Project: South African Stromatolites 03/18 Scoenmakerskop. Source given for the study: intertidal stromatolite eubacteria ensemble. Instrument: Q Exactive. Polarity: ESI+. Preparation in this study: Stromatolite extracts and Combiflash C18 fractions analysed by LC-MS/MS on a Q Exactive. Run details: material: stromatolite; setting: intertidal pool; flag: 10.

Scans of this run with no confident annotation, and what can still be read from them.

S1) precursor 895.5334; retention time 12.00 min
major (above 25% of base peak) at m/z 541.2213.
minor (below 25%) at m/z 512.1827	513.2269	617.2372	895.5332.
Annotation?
Ion formula probably C54H72N4NaO6+. Likely class: Tetrapyrroles and derivatives.
Candidates for C54H72N4O6 [M+Na]+, with the chance of each: 30% CCC1=C(C)c2cc3[nH]c(cc4nc(c5c6[nH]c(cc1n2)c(C)c6C(=O)C5C(=O)OC)C(CCC(=O)OCC=C(C)CCCC(C)CCCC(C)CCCC(C)C)C4C)c(C)c3C=O | 70% other
Peak assignments: 895.5332 precursor | 541.2213 C32H30N4NaO3+

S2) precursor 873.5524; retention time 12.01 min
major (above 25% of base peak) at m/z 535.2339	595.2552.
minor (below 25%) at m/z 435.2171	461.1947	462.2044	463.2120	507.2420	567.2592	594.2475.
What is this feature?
Ion C54H73N4O6+, likely [M+H]+ of C54H72N4O6; structure open.
Candidates for C54H72N4O6 [M+H]+, with the chance of each: 30% CCC1=C(C)c2cc3[nH]c(cc4nc(c5c6[nH]c(cc1n2)c(C)c6C(=O)C5C(=O)OC)C(CCC(=O)OCC=C(C)CCCC(C)CCCC(C)CCCC(C)C)C4C)c(C)c3C=O | 5% C=CC1=C(C)C2=NC1=CC1=NC(=CC3=C(C)C4=C(O)C(O)(C(=O)OC)C(=C5NC(=C2)CC5CCC(=O)OCC=C(C)CCCC(C)CCCC(C)CCCC(C)C)C4=N3)C(CC)=C1C | 65% other
Peak assignments: 595.2552 C34H35N4O6+ | 594.2475 C34H34N4O6+• | 535.2339 C32H31N4O4+

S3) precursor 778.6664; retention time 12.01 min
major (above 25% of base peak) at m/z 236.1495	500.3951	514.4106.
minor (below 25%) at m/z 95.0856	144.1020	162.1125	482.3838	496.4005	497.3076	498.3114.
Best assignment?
Small ions: 162.1125 C7H16NO3+, 144.1020 C7H14NO2+.

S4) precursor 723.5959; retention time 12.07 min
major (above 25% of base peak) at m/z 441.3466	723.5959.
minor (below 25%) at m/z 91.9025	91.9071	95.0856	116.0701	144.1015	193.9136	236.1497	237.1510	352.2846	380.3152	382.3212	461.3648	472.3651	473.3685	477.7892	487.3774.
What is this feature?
Small ions: 116.0701 C5H10NO2+, 95.0856 C7H11+.

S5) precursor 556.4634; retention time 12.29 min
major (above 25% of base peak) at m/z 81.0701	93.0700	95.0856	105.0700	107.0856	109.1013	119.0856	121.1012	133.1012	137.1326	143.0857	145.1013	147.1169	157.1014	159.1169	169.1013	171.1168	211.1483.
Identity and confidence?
Small ions: 171.1168 C13H15+, 169.1013 C13H13+, 159.1169 C12H15+, 157.1014 C12H13+, 147.1169 C11H15+, 145.1013 C11H13+, 143.0857 C11H11+, 137.1326 C10H17+, 133.1012 C10H13+, 121.1012 C9H13+, 119.0856 C9H11+, 109.1013 C8H13+, 107.0856 C8H11+, 105.0700 C8H9+, 95.0856 C7H11+, 93.0700 C7H9+, 81.0701 C6H9+. Candidate ion formulas, none certain: C38H58N3+ (100% of fragment height).

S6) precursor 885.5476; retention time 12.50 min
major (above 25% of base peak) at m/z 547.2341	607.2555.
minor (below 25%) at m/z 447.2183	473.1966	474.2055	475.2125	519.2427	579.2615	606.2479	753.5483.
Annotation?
Ion C55H73N4O6+, likely [M+H]+ of C55H72N4O6; structure open. Likely class: Tetrapyrroles and derivatives.
Candidates for C55H72N4O6 [M+H]+, with the chance of each: 57% Pheophytin-b, C=Cc1c(C)c2cc3nc(c4c5[nH]c(cc6nc(cc1[nH]2)C(C=O)=C6CC)c(C)c5C(=O)C4C(=O)OC)C(CCC(=O)OCC=C(C)CCCC(C)CCCC(C)CCCC(C)C)C3C | 43% other
Peak assignments: 607.2555 C35H35N4O6+ | 606.2479 C35H34N4O6+• | 547.2341 C33H31N4O4+

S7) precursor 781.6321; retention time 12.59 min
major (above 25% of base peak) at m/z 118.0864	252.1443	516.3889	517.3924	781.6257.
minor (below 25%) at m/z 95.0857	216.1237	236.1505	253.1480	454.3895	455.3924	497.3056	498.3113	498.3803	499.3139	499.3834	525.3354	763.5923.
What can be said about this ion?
Small ions: 118.0864 C5H12NO2+, 95.0857 C7H11+.

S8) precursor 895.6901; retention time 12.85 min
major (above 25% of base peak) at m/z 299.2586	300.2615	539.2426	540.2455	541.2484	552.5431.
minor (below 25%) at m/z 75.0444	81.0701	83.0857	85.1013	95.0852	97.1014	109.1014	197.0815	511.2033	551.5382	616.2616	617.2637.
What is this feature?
Small ions: 109.1014 C8H13+, 97.1014 C7H13+, 95.0852 C7H11+, 85.1013 C6H13+, 83.0857 C6H11+, 81.0701 C6H9+.

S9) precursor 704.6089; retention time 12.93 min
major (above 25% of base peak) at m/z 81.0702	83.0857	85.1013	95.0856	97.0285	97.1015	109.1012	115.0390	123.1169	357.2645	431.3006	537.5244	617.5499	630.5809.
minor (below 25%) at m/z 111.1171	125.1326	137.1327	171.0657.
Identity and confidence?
[M+NH4]+ of C40H78O8; a weak lead is CCCCCCC(C)CCCCCCCCCOCC(COC1C(O)C(O)C(O)C1O)OC(=O)CCCCCCCCCCC(C)CC or something close to it.
Peak assignments: 537.5244 C35H69O3+ loss of C5H13NO5 | 357.2645 C20H37O5+ | 171.0657 C8H11O4+ | 137.1327 C10H17+ | 125.1326 C9H17+ | 123.1169 C9H15+ | 115.0390 C5H7O3+ | 111.1171 C8H15+ | 109.1012 C8H13+ | 97.1015 C7H13+ | 97.0285 C5H5O2+ | 95.0856 C7H11+ | 85.1013 C6H13+ | 83.0857 C6H11+ | 81.0702 C6H9+

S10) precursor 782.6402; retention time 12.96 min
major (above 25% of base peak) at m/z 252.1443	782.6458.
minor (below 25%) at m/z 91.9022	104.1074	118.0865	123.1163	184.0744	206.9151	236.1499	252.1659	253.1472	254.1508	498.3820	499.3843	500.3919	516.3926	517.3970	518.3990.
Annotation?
Small ions: 123.1163 C9H15+, 118.0865 C5H12NO2+, 104.1074 C5H14NO+.

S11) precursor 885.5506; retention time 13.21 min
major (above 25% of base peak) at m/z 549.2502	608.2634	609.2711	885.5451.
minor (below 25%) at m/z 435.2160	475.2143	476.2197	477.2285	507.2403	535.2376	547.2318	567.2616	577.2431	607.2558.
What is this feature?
[M+H]+ of C55H72N4O6; a weak lead is Pheophytin-b, C=Cc1c(C)c2cc3nc(c4c5[nH]c(cc6nc(cc1[nH]2)C(C=O)=C6CC)c(C)c5C(=O)C4C(=O)OC)C(CCC(=O)OCC=C(C)CCCC(C)CCCC(C)CCCC(C)C)C3C or something close to it. Likely class: Tetrapyrroles and derivatives. This scan alone may not settle the call.
Candidates for C55H72N4O6 [M+H]+, with the chance of each: 53% Pheophytin-b, C=Cc1c(C)c2cc3nc(c4c5[nH]c(cc6nc(cc1[nH]2)C(C=O)=C6CC)c(C)c5C(=O)C4C(=O)OC)C(CCC(=O)OCC=C(C)CCCC(C)CCCC(C)CCCC(C)C)C3C | 47% other
Peak assignments: 885.5451 precursor | 609.2711 C35H37N4O6+ | 608.2634 C35H36N4O6+• | 607.2558 C35H35N4O6+ | 567.2616 C33H35N4O5+ | 549.2502 C33H33N4O4+ | 507.2403 C31H31N4O3+ | 476.2197 C27H30N3O5+

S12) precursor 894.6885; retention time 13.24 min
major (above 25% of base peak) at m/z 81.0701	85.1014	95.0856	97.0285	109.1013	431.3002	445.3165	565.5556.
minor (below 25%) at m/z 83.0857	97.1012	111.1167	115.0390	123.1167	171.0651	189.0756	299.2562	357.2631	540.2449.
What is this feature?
Small ions: 123.1167 C9H15+, 115.0390 C5H7O3+, 111.1167 C8H15+, 109.1013 C8H13+, 97.1012 C7H13+, 97.0285 C5H5O2+, 95.0856 C7H11+, 85.1014 C6H13+, 83.0857 C6H11+, 81.0701 C6H9+.

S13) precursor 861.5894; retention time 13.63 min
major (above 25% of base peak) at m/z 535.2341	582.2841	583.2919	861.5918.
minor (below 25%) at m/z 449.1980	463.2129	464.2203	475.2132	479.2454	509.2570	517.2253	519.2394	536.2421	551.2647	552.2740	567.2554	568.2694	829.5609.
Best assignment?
Ion formula probably C54H77N4O5+.
Candidates for C54H76N4O5 [M+H]+, with the chance of each: 4% CCc1c(C)c2[nH]c1=Cc1[nH]c3c(c1C)C(=O)C(C(=O)OC)C3=C1NC(=Cc3[nH]c(c(C)c3C)C=2)C(C)C1CCC(=O)OCC=C(C)CCCC(C)CCCC(C)CCCC(C)C | 3% CCC1c2cc3cc4c([nH]3)c(c3nc(cc5[nH]c(cc(n2)C1C)c(C(C)=O)c5C)C(C)C3CCC(=O)OCC=C(C)CCCC(C)CCCC(C)CCCC(C)C)C(C(=O)OC)C4 | 3% C=Cc1c2[nH]c(c1C)C=C1NC(C3=c4[nH]c(c(C)c4=C(O)C3C(=O)OC)C=c3[nH]c(c(C)c3CC)=C2)C(CCC(=O)OCC=C(C)CCCC(C)CCCC(C)CCCCC)C1C | 90% other
Peak assignments: 861.5918 precursor | 829.5609 C53H73N4O4+ loss of CH4O | 583.2919 C34H39N4O5+ | 582.2841 C34H38N4O5+• | 552.2740 C35H38NO5+ | 551.2647 C33H35N4O4+ | 535.2341 C32H31N4O4+ | 519.2394 C32H31N4O3+ | 517.2253 C34H31NO4+• | 479.2454 C30H31N4O2+ | 475.2132 C30H27N4O2+ | 463.2129 C29H27N4O2+ | 449.1980 C28H25N4O2+

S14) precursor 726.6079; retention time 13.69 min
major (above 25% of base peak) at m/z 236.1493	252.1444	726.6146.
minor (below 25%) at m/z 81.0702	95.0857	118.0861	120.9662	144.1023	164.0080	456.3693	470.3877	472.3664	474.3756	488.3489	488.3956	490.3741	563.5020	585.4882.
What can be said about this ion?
Small ions: 144.1023 C7H14NO2+, 118.0861 C5H12NO2+, 95.0857 C7H11+, 81.0702 C6H9+.
